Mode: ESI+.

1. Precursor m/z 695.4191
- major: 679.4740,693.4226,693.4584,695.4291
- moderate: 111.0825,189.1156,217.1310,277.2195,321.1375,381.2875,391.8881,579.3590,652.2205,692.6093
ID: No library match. No formula scored well. Retention 413 s.

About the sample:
Mass spectrometer: maXis
Study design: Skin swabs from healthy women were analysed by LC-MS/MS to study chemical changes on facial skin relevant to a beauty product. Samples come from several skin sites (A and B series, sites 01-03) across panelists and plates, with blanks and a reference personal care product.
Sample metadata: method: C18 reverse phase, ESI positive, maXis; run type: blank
Dataset: Shiseido skin samples
MassIVE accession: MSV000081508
